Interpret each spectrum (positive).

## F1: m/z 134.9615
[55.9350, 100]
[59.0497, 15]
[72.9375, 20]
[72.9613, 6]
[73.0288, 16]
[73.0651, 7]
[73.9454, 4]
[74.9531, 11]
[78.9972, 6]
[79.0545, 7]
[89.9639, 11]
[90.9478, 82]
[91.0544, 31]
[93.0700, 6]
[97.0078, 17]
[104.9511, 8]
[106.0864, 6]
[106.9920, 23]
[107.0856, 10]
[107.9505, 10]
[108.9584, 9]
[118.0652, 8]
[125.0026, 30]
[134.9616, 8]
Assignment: Reads as iron adduct ion (FeCH5NO3+). Estimated probability 0.97. tR 10 s.

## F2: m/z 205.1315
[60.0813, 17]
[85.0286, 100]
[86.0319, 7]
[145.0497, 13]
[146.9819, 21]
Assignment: Composition C10H18N2NaO+; not identified further. This ion alone may not settle the call. Some main peaks are unassigned, so the spectrum may be mixed. tR 17 s.

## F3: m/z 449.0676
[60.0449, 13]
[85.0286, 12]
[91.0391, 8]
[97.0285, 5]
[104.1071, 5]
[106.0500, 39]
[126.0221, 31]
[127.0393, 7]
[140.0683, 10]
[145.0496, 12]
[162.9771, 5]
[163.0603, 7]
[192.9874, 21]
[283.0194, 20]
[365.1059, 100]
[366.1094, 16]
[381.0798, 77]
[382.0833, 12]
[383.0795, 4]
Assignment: Fragments with one fitting formula: 163.0603 C6H11O5+, 145.0496 C6H9O4+, 127.0393 C6H7O3+, 106.0500 C3H8NO3+, 104.1071 C5H14NO+, 97.0285 C5H5O2+, 91.0391 C3H7O3+, 85.0286 C4H5O2+, 60.0449 C2H6NO+. No formula scored well. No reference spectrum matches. tR 17 s.

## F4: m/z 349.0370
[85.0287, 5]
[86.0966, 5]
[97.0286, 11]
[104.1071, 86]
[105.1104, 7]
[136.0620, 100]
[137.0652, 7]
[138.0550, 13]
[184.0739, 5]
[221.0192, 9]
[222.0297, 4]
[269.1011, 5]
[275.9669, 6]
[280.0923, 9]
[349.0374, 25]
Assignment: Composition C12H14KN4O4S+; not identified further. This ion alone may not settle the call. tR 18 s.

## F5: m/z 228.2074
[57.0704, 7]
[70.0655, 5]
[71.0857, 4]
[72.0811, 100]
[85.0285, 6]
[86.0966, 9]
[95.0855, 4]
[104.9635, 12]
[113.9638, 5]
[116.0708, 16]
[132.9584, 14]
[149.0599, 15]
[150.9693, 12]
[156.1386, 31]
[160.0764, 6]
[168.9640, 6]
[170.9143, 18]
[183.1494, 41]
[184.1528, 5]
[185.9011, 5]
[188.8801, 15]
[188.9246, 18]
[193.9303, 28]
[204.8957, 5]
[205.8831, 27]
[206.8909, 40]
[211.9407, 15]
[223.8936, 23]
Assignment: Ion formula probably C12H26N3O+. This scan alone may not settle the call. Some main peaks are unassigned, so the spectrum may be mixed. tR 22 s.

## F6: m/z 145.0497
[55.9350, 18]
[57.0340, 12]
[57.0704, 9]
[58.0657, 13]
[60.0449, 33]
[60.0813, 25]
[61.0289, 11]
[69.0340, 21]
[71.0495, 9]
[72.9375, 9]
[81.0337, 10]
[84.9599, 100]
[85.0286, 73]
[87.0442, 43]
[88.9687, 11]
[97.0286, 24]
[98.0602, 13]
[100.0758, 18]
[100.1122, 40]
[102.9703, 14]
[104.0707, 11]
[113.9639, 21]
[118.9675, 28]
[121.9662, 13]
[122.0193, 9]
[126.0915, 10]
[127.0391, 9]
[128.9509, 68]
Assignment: Composition C6H9O4+; not identified further. This scan alone may not settle the call. Some main peaks are unassigned, so the spectrum may be mixed. tR 23 s.

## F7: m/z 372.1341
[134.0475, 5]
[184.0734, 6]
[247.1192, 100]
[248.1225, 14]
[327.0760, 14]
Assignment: Losses from the precursor: C2H7N to 327.0760. No formula scored well. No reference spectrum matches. tR 24 s.

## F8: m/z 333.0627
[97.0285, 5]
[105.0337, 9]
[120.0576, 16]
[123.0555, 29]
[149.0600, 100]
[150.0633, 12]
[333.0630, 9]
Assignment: [M+Na]+ of C12H14N4O4S, probably Sulfadimethoxine, COc1cc(NS(=O)(=O)c2ccc(N)cc2)nc(OC)n1. This ion alone may not settle the call. Estimated probability 0.71. tR 29 s.
Annotated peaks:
- 333.0630 precursor
- 149.0600 C9H9O2+
- 123.0555 C6H7N2O+
- 120.0576 C8H8O+•
- 105.0337 C7H5O+
- 97.0285 C5H5O2+

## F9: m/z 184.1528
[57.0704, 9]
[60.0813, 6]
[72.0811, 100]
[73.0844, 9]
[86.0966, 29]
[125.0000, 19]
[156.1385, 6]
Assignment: Likely formula C10H18N2O ([M+H]+, ion C10H19N2O+). What was isolated is the M+1 isotope of that ion. Estimated probability 0.90. tR 31 s.

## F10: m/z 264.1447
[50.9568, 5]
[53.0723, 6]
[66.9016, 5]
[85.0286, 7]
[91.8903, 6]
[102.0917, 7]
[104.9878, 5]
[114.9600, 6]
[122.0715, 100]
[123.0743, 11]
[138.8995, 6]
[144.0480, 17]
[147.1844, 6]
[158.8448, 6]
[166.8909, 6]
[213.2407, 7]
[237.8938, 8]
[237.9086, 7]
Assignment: Composition C11H22NO6+; not identified further. This scan alone may not settle the call. tR 32 s.

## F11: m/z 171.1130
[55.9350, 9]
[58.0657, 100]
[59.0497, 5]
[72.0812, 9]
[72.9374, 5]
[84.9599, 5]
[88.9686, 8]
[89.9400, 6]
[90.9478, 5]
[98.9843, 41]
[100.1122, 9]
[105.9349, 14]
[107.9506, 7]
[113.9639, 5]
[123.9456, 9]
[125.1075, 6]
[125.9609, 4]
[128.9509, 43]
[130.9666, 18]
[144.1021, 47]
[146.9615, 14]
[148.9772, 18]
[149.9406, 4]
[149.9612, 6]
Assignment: Likely formula C8H14N2O2 ([M+H]+, ion C8H15N2O2+). Some main peaks are unassigned, so the spectrum may be mixed. tR 33 s.

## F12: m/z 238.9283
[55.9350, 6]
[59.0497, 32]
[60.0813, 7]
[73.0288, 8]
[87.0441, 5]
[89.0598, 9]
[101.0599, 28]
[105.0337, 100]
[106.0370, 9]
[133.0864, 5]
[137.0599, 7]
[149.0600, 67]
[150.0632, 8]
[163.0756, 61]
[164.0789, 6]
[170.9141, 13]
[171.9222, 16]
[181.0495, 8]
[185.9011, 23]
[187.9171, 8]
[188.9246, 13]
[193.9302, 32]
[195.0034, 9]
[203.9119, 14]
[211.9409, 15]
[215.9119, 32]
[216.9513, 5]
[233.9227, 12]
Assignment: No formula scored well. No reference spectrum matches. tR 34 s.

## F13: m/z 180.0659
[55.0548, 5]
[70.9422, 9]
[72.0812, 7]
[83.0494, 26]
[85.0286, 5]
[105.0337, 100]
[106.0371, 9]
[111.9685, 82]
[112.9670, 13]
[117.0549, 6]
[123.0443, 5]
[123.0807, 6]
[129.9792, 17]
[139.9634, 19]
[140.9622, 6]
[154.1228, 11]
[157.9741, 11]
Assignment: Composition C9H10NO3+; not identified further. Some main peaks are unassigned, so the spectrum may be mixed. tR 40 s.

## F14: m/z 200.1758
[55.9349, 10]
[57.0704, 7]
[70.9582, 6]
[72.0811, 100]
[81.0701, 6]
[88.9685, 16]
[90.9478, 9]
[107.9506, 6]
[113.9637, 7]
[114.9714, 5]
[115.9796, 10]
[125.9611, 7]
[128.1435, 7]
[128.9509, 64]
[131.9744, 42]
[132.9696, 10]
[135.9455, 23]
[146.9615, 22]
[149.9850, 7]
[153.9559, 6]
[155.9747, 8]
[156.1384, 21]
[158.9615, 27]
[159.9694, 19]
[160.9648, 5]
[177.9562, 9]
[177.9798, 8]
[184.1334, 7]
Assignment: Ion formula probably C10H22N3O+. This ion alone may not settle the call. Some main peaks are unassigned, so the spectrum may be mixed. tR 46 s.

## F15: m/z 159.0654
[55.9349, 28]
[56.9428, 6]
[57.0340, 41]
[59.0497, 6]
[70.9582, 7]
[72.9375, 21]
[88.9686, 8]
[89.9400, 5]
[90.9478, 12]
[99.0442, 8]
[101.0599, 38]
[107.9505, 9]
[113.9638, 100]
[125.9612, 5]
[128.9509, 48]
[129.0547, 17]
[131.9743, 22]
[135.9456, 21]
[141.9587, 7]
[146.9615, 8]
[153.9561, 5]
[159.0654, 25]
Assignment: Ion formula probably C7H11O4+. This scan alone may not settle the call. Some main peaks are unassigned, so the spectrum may be mixed. tR 47 s.

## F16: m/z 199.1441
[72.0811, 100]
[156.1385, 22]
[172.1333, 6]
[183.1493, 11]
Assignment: Likely formula C10H18N2O2 ([M+H]+, ion C10H19N2O2+). Estimated probability 0.77. tR 48 s.
Annotated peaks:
- 172.1333 C9H18NO2+ loss of HCN
- 156.1385 C9H18NO+ loss of HNCO
- 72.0811 C4H10N+

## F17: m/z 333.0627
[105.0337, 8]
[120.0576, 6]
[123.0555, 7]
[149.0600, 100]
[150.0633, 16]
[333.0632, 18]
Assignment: [M+Na]+ of C12H14N4O4S; best candidate, uncertain: Sulfadimethoxine, COc1cc(NS(=O)(=O)c2ccc(N)cc2)nc(OC)n1. This ion alone may not settle the call. Estimated probability 0.66. tR 50 s.
Annotated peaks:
- 333.0632 precursor
- 149.0600 C9H9O2+
- 123.0555 C6H7N2O+
- 105.0337 C7H5O+

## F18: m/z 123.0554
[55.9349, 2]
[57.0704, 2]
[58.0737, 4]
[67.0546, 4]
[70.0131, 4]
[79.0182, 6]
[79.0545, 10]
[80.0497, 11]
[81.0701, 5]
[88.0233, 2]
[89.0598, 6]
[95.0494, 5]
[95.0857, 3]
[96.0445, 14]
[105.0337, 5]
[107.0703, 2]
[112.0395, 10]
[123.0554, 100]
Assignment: [M+H]+ of C6H6N2O; best candidate, uncertain: Nicotinamide, NC(=O)c1cccnc1. tR 65 s.

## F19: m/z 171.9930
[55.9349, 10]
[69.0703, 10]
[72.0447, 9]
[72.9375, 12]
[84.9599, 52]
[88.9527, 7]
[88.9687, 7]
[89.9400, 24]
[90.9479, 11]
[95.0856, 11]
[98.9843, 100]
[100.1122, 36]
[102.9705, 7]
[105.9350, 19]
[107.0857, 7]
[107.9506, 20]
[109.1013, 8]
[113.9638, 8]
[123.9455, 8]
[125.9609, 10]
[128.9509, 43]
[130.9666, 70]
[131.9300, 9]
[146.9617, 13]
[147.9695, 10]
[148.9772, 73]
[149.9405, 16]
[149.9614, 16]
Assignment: Likely inorganic or metal-containing ion. Estimated probability 0.80. tR 72 s.

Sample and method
Species: Mus musculus
MS platform: Q Exactive
Method: C18 positive mode DDA Q Exactive
Data set: Maternal Infant Mouse Antibiotics
Tags: antibiotics, milk
